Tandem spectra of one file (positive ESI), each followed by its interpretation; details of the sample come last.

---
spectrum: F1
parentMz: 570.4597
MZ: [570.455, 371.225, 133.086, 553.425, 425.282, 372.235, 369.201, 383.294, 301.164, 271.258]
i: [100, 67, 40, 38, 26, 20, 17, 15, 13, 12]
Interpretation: Ion formula C29H64NO9+; adduct and structure open. This scan alone may not settle the call. tR 6.8 min.

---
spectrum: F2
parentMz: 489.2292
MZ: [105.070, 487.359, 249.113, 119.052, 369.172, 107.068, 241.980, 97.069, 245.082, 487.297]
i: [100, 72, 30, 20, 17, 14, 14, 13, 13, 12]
label: ["C8H9+", null, "C14H17O4+", null, "C22H25O5+", null, null, null, "C14H13O4+", null]
Interpretation: Best ion formula, uncertain: C30H33O6+. Another ion of the same compound would help confirm this. Estimated probability 0.77. tR 6.9 min.

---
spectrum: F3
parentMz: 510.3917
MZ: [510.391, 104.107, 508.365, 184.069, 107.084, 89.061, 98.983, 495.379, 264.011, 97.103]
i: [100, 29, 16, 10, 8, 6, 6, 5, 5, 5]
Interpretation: C26H57NO6P+; most likely C26H56NO6P as [M+H]+. No structure assigned. tR 6.7 min.

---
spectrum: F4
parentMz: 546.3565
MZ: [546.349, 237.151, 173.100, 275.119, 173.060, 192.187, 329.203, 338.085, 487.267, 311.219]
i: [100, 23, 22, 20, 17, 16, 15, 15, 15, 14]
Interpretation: Best ion formula, uncertain: C26H54NNaO7P+. This scan alone may not settle the call. tR 6.5 min.

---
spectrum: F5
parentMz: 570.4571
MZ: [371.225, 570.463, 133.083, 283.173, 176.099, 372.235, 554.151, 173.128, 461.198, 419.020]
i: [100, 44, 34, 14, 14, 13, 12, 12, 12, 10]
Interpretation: Ion formula C29H64NO9+; adduct and structure open. This scan alone may not settle the call. tR 6.8 min.

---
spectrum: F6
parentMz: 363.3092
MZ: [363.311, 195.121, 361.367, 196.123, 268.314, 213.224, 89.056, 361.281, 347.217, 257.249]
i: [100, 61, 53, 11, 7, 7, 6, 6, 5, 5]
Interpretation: [M+H]+ of C20H42O5; a weak lead is 3,6,9,12-Tetraoxatetracosan-1-ol, CCCCCCCCCCCCOCCOCCOCCOCCO or something close to it. tR 6.6 min.

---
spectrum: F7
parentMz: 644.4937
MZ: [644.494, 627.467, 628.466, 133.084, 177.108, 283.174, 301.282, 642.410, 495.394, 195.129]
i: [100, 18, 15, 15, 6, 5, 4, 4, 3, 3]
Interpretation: Ion formula C32H70NO11+; adduct and structure open. This scan alone may not settle the call. tR 6.6 min.

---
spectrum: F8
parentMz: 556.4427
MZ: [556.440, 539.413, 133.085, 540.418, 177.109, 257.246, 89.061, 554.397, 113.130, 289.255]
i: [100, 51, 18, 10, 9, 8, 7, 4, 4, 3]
label: ["C28H62NO9+ (precursor)", "C28H59O9+", "C6H13O3+", null, null, "C16H33O2+", "C4H9O2+", null, null, null]
Interpretation: C28H62NO9+; most likely C28H58O9 as [M+NH4]+. No structure assigned. This scan alone may not settle the call. Estimated probability 0.88. tR 6.6 min.
Ranked candidates for C28H58O9 [M+NH4]+: Octaethylene glycol monododecyl ether, CCCCCCCCCCCCOCCOCCOCCOCCOCCOCCOCCOCCO 0.38; other 0.62

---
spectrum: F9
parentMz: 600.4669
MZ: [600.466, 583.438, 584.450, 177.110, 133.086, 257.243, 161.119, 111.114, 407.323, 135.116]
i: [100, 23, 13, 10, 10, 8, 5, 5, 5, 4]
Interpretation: Ion formula C30H66NO10+; adduct and structure open. tR 6.6 min.

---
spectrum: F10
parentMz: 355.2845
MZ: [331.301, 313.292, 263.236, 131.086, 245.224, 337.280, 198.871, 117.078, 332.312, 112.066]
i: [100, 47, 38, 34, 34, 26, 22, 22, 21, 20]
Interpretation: Best ion formula, uncertain: C21H39O4+. Some main peaks are unassigned, so the spectrum may be mixed. tR 6.8 min.

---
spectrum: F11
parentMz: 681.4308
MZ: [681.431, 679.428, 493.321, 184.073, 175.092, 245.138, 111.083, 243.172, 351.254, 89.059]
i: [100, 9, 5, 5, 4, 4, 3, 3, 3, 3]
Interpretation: Fragments with one fitting formula: 89.059 C4H9O2+. Possible markers: 89.059 (polyethylene glycol unit). No confident formula. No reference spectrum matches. tR 6.7 min.

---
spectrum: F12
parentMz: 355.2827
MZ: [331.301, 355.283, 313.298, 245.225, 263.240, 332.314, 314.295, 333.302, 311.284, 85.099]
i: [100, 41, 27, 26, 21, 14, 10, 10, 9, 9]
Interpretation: Ion formula C21H39O4+; adduct and structure open. This scan alone may not settle the call. Some main peaks are unassigned, so the spectrum may be mixed. tR 6.9 min.

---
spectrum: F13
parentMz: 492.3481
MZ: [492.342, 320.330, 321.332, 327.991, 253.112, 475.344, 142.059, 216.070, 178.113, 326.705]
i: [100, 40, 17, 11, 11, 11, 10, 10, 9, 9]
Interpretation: Best ion formula, uncertain: C25H51NO6P+. This scan alone may not settle the call. tR 6.7 min.

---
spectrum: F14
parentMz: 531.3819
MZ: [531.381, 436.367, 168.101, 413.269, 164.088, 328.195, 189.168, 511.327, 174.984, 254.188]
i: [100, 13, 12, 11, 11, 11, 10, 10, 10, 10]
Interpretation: Best ion formula, uncertain: C34H52NaO3+. Another ion of the same compound would help confirm this. tR 6.8 min.

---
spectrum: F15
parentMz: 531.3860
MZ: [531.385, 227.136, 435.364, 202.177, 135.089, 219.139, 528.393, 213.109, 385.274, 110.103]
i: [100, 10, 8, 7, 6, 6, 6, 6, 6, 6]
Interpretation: Ion formula C27H56NaO8+; adduct and structure open. Another ion of the same compound would help confirm this. tR 6.8 min.

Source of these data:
Source: Homo sapiens
MS platform: maXis
Preparation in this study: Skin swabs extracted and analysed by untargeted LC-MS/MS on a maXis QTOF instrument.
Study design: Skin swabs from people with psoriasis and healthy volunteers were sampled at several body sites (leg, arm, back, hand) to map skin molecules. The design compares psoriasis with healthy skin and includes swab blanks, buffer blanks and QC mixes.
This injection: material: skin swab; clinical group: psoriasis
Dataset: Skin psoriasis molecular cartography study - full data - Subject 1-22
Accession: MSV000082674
